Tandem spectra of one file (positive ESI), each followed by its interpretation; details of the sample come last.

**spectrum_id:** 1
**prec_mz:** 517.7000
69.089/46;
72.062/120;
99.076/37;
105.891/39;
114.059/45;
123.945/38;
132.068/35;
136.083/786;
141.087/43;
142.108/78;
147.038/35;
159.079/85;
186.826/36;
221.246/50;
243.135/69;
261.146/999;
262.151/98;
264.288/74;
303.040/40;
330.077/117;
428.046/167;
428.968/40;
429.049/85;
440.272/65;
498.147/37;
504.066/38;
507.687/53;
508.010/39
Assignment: Likely multiply charged ion. Another ion of the same compound would help confirm this. Retention time: 12.5 min. Energy setting: 15.

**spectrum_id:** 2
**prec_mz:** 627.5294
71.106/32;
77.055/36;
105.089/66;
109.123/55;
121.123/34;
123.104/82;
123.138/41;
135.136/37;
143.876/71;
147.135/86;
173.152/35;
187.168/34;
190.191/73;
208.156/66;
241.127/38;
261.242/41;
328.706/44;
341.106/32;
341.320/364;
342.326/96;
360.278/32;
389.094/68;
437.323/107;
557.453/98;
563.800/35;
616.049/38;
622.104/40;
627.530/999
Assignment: Ion formula probably C41H71O4+. A better scan would help confirm this. Retention time: 12.5 min. Energy setting: 15.

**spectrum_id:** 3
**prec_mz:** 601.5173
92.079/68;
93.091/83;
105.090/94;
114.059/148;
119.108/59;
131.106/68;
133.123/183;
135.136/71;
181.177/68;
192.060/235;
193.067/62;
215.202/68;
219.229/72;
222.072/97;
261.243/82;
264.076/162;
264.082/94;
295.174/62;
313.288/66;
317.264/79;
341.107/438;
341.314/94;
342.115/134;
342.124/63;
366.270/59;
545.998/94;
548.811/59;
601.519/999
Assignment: Ion formula probably C39H69O4+. A better scan would help confirm this. Retention time: 12.5 min. Energy setting: 15.

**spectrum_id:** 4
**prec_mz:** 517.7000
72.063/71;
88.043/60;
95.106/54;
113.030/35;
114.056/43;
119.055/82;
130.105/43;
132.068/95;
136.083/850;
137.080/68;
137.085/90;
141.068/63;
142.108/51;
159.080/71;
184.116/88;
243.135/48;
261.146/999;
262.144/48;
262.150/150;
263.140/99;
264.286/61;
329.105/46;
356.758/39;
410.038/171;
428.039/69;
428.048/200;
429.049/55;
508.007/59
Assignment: Likely multiply charged ion. Another ion of the same compound would help confirm this. Retention time: 12.5 min. Energy setting: 15.

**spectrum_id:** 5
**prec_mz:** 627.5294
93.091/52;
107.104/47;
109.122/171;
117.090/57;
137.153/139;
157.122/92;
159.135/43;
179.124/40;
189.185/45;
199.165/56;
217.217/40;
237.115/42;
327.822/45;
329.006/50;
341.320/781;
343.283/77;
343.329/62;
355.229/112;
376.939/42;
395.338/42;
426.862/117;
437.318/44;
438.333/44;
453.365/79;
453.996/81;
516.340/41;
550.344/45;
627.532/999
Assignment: Ion formula probably C41H71O4+. A better scan would help confirm this. Retention time: 12.5 min. Energy setting: 15.
Peak formulas, by exact mass: 117.090 C6H13O2+; 157.122 C9H17O2+; 159.135 C9H19O2+; 189.185 C11H25O2+; 217.217 C13H29O2+; 341.320 C25H41+; 343.283 C20H39O4+; 453.365 C31H49O2+; 627.532 C41H71O4+ (precursor)

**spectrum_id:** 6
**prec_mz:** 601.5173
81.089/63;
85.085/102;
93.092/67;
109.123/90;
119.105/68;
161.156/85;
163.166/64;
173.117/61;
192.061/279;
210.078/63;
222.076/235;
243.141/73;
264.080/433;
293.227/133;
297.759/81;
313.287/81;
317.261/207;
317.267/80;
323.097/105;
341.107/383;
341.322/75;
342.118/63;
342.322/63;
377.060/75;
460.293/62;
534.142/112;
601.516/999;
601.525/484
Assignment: Ion formula probably C39H69O4+. A better scan would help confirm this. Retention time: 12.5 min. Energy setting: 15.

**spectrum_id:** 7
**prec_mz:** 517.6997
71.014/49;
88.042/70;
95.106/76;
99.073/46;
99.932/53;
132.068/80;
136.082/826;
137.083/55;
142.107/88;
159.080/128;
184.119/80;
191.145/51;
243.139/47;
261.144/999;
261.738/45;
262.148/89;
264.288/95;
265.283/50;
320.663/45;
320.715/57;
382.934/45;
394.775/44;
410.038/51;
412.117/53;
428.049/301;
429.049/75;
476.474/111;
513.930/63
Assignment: Likely multiply charged ion. Another ion of the same compound would help confirm this. Retention time: 12.5 min. Energy setting: 15.

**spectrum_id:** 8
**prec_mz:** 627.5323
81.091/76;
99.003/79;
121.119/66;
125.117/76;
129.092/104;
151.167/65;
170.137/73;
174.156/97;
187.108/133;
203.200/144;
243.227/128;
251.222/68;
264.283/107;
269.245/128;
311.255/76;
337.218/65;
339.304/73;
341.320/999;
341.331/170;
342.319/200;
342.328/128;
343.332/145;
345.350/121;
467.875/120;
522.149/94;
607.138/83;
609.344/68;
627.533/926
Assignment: Ion formula probably C41H71O4+. A better scan would help confirm this. Retention time: 12.5 min. Energy setting: 15.
Peak formulas, by exact mass: 129.092 C7H13O2+; 203.200 C12H27O2+; 269.245 C17H33O2+; 311.255 C19H35O3+; 337.218 C23H29O2+; 339.304 C25H39+; 341.320 C25H41+; 343.332 C25H43+; 345.350 C25H45+; 627.533 C41H71O4+ (precursor)

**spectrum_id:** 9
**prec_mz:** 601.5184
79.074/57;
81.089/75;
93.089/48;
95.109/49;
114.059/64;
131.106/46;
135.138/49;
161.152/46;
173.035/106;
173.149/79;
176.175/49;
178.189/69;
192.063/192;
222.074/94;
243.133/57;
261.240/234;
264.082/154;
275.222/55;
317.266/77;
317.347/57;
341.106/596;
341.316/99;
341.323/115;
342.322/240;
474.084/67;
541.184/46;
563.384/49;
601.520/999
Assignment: Ion formula probably C39H69O4+. A better scan would help confirm this. Retention time: 12.5 min. Energy setting: 15.

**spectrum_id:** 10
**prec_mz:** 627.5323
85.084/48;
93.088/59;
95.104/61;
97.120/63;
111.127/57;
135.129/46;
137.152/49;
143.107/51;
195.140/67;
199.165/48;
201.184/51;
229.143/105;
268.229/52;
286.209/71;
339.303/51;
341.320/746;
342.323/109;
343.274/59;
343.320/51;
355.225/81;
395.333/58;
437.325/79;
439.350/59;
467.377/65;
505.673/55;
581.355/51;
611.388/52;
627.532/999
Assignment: Ion formula probably C41H71O4+. A better scan would help confirm this. Retention time: 12.5 min. Energy setting: 15.
Peak formulas, by exact mass: 143.107 C8H15O2+; 201.184 C12H25O2+; 229.143 C12H21O4+; 339.303 C25H39+; 341.320 C25H41+; 343.320 C21H43O3+; 395.333 C28H43O+; 627.532 C41H71O4+ (precursor)

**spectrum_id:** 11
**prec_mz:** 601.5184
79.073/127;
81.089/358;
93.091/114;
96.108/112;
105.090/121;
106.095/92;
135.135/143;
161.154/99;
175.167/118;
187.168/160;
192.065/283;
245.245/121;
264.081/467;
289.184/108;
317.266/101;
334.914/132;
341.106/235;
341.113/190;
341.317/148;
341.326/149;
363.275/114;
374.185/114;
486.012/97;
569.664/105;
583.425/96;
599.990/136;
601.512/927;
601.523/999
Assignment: Ion formula probably C39H69O4+. A better scan would help confirm this. Retention time: 12.5 min. Energy setting: 15.

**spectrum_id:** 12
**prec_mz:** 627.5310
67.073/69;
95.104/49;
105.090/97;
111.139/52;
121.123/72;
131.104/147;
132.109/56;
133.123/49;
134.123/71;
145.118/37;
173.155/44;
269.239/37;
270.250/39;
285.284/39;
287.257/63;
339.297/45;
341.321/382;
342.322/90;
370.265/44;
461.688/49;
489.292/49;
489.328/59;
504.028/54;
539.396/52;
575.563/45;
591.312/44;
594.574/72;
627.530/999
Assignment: Ion formula probably C41H71O4+. A better scan would help confirm this. Retention time: 12.5 min. Energy setting: 15.

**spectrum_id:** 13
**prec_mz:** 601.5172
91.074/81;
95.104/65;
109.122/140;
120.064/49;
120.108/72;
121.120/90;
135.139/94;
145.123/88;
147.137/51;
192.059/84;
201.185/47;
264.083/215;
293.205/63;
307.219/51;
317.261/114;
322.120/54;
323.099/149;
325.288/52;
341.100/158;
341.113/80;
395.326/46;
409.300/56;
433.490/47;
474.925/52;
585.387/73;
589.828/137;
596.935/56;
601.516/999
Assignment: Ion formula probably C39H69O4+. A better scan would help confirm this. Retention time: 12.5 min. Energy setting: 15.

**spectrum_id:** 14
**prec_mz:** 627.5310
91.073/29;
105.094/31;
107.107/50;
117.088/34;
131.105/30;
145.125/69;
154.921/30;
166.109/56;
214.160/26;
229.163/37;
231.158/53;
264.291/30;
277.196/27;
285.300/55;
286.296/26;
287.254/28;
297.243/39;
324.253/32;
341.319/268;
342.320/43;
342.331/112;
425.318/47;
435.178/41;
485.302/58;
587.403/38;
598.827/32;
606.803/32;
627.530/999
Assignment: Ion formula probably C41H71O4+. A better scan would help confirm this. Retention time: 12.6 min. Energy setting: 15.

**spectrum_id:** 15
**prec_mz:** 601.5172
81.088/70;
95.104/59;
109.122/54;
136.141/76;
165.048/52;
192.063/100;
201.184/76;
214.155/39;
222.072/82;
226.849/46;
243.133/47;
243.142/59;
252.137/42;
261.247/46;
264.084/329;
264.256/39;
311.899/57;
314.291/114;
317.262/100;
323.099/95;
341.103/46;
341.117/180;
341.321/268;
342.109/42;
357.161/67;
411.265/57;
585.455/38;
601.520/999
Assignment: Ion formula probably C39H69O4+. A better scan would help confirm this. Retention time: 12.6 min. Energy setting: 15.

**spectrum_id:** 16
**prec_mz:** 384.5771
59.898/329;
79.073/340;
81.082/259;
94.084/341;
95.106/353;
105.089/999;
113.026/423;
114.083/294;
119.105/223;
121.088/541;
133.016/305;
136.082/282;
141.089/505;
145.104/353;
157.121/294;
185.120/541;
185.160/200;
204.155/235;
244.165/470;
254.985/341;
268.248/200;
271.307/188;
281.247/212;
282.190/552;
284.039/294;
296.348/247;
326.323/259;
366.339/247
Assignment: No confident match or formula. Retention time: 12.6 min. Energy setting: 15.

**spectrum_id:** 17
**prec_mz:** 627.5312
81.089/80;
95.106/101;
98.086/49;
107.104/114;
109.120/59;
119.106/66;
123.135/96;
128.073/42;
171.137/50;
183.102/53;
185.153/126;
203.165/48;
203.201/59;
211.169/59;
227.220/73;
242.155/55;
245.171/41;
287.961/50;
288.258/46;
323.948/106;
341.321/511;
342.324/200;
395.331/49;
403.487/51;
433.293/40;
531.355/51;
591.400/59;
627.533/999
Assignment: Ion formula probably C41H71O4+. Retention time: 12.6 min. Energy setting: 15.
Peak formulas, by exact mass: 119.106 C6H15O2+; 171.137 C10H19O2+; 183.102 C10H15O3+; 185.153 C11H21O2+; 203.165 C11H23O3+; 203.201 C12H27O2+; 211.169 C13H23O2+; 245.171 C13H25O4+; 341.321 C25H41+; 395.331 C28H43O+; 627.533 C41H71O4+ (precursor)

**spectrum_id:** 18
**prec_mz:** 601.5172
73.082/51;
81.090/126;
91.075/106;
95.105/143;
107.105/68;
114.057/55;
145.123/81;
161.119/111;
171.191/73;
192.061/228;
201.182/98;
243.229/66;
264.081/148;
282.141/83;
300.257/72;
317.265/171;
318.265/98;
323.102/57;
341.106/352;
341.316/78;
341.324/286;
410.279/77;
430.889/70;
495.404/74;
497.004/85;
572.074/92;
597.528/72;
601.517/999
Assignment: Ion formula probably C39H69O4+. A better scan would help confirm this. Retention time: 12.6 min. Energy setting: 15.

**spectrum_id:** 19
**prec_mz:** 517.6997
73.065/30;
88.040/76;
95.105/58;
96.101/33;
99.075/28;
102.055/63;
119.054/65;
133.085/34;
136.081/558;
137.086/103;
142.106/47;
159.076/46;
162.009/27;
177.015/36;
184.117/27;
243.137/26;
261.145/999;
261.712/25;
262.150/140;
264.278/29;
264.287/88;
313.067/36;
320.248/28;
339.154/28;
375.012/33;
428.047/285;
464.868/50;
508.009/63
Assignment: No confident match or formula. Retention time: 12.6 min. Energy setting: 15.

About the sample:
MS platform: Waters SYNAPT G2-S
